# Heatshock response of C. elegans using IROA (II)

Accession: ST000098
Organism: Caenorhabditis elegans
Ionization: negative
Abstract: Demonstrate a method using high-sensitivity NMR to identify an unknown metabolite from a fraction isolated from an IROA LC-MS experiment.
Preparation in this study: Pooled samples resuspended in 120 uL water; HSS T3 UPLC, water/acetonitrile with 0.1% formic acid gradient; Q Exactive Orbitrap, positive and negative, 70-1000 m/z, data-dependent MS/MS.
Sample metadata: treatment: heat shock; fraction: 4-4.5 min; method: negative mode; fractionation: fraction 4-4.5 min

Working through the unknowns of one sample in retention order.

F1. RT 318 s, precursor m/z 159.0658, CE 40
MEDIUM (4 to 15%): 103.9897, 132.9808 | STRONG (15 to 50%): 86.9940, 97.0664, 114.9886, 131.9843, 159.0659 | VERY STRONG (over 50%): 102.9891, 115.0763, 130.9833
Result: Neutral losses: CO2 to 115.0763. Ion formula probably C7H11O4-. This spectrum alone may not be enough to confirm it. Much of the strong signal is not assigned to this ion. The spectrum may be mixed.

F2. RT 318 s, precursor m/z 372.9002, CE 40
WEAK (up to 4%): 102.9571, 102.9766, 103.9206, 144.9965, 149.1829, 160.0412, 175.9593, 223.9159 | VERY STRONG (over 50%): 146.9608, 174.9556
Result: Reads as inorganic or metal-containing ion.

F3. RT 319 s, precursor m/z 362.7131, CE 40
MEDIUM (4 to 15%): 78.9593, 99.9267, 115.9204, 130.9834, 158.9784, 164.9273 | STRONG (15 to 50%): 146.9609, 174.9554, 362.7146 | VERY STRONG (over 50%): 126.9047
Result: Reads as inorganic or metal-containing ion.

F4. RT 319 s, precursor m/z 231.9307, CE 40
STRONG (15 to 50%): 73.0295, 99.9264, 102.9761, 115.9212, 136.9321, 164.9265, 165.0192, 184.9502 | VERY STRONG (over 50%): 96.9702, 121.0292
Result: Reads as inorganic or metal-containing ion.

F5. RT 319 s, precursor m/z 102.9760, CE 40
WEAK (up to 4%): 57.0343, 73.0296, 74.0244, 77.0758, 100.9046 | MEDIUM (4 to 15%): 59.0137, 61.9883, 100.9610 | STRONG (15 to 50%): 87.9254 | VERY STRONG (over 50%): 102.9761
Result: No confident formula. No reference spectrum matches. The spectrum may be mixed.

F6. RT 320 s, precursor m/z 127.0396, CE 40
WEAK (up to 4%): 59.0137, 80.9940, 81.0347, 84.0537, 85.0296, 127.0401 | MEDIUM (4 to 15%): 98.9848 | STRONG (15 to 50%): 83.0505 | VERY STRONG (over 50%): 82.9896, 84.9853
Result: Ion formula probably C6H7O3-. The spectrum may be mixed.

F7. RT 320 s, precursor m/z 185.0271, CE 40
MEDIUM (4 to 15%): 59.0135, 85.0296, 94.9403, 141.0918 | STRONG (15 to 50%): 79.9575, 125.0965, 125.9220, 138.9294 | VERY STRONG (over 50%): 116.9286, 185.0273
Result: No confident formula. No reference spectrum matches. The spectrum may be mixed.

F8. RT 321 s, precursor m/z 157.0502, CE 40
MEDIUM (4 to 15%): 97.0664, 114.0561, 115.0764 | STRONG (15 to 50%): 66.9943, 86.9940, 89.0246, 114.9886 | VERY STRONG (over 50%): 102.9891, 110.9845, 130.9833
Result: Ion formula probably C7H9O4-. Much of the strong signal is not assigned to this ion. The spectrum may be mixed.
